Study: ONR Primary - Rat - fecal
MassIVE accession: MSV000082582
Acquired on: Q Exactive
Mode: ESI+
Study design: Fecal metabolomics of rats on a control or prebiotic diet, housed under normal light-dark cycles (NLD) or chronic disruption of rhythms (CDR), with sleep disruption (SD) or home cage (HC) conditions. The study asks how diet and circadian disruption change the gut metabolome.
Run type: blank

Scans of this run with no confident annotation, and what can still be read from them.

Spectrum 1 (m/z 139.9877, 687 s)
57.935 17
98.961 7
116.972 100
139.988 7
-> Likely inorganic or metal-containing ion.

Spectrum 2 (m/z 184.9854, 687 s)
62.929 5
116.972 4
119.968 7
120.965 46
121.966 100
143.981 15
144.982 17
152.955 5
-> Likely inorganic or metal-containing ion.

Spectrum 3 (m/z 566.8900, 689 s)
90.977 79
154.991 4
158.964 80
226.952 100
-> Likely inorganic or metal-containing ion.

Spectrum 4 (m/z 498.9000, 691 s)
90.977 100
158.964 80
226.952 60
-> Probably not a sample metabolite as such: salt cluster ion, C7H3O10F6Na6+.

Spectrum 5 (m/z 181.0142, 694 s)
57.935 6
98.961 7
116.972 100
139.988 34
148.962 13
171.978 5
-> Likely inorganic or metal-containing ion.

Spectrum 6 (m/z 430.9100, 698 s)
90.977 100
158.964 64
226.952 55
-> Likely inorganic or metal-containing ion.

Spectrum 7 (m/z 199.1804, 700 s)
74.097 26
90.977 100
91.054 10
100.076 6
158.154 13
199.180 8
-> Best ion formula, uncertain: C11H23N2O+. Much of the strong signal is not assigned to this ion.

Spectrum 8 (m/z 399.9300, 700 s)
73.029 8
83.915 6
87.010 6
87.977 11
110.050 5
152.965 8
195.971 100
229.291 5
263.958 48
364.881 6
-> Likely inorganic or metal-containing ion.

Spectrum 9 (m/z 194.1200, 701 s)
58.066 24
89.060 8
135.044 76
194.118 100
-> C11H16NO2+; most likely C11H15NO2 as [M+H]+. No structure assigned.
Structure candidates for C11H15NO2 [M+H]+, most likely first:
Butyl 4-aminobenzoate, CCCCOC(=O)c1ccc(N)cc1 20%
pentyl pyridine-4-carboxylate, CCCCCOC(=O)c1ccncc1 4%
none of these 76%
Annotated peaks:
m/z 58.066 C3H8N+
m/z 135.044 C8H7O2+
m/z 194.118 C11H16NO2+ (precursor)

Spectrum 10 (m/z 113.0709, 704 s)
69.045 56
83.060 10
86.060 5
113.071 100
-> [M+H]+ of C5H8N2O; best candidate, uncertain: OCCn1ccnc1. Class: Azoles.
Structure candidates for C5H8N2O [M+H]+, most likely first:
OCCn1ccnc1 58%
none of these 42%
Annotated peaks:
m/z 69.045 C3H5N2+
m/z 83.060 C4H7N2+
m/z 86.060 C4H8NO+
m/z 113.071 C5H9N2O+ (precursor)

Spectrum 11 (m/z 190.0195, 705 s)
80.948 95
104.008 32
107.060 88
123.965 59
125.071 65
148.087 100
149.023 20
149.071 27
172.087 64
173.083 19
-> No confident formula. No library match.

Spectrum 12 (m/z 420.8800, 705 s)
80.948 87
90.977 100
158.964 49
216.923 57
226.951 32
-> Likely inorganic or metal-containing ion.

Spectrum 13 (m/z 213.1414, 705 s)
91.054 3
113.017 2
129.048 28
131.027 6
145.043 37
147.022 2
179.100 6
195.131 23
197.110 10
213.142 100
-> Precursor loses H2O to 195.131. No confident formula. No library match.

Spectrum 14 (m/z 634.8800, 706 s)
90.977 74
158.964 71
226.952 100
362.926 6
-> Likely inorganic or metal-containing ion.

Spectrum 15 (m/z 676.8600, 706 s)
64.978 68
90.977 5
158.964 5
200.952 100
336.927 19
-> Likely inorganic or metal-containing ion.

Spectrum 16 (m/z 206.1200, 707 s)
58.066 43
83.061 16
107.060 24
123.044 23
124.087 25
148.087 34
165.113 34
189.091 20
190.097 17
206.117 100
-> No confident formula. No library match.

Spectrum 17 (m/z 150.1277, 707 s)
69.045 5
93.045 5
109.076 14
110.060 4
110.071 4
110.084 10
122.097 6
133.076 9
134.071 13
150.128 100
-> The ion is C10H16N+.

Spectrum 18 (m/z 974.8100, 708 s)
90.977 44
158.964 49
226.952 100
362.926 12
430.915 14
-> Probably not a sample metabolite as such: salt cluster ion, C14H10O24F6Na13+.

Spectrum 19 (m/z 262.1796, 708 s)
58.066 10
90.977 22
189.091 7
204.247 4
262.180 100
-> Best ion formula, uncertain: C16H24NO2+.

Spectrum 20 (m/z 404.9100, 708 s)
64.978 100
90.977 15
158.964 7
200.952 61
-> Likely inorganic or metal-containing ion.

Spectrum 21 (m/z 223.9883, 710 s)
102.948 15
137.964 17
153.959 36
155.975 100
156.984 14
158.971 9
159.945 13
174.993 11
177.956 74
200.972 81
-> Likely inorganic or metal-containing ion.

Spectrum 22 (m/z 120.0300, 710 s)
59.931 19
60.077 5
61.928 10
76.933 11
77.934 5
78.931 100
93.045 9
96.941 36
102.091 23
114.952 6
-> Likely inorganic or metal-containing ion.

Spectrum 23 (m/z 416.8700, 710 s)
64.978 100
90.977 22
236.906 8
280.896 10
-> Likely inorganic or metal-containing ion.

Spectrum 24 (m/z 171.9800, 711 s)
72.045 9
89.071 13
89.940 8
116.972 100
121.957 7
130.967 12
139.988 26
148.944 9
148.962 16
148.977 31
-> Likely inorganic or metal-containing ion.

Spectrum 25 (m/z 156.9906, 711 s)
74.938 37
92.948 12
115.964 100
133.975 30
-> Likely inorganic or metal-containing ion.

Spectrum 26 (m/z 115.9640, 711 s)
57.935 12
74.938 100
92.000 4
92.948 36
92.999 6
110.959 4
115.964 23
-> Likely inorganic or metal-containing ion.

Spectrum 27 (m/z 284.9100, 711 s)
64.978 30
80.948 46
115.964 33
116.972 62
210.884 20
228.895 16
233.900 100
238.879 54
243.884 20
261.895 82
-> Likely inorganic or metal-containing ion.

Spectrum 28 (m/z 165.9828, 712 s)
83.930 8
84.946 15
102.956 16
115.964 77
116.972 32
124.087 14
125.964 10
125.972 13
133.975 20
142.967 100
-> Likely inorganic or metal-containing ion.

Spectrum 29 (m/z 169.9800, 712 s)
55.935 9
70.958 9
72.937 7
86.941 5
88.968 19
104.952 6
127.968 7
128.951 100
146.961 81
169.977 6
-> Likely inorganic or metal-containing ion.

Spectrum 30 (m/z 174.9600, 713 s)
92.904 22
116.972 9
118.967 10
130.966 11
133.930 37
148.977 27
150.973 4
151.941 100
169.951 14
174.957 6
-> Likely inorganic or metal-containing ion.

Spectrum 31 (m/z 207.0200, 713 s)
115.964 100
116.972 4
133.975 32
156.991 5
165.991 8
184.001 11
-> Likely inorganic or metal-containing ion. This scan alone may not settle the call.

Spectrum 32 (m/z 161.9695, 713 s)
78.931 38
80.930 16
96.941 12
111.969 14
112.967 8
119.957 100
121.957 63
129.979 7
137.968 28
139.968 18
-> Likely inorganic or metal-containing ion.

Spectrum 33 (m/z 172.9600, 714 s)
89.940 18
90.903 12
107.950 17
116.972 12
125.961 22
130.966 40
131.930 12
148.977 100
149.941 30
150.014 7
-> Likely inorganic or metal-containing ion.

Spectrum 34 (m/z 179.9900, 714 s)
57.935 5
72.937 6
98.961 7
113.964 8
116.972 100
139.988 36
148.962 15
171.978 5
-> Likely inorganic or metal-containing ion.
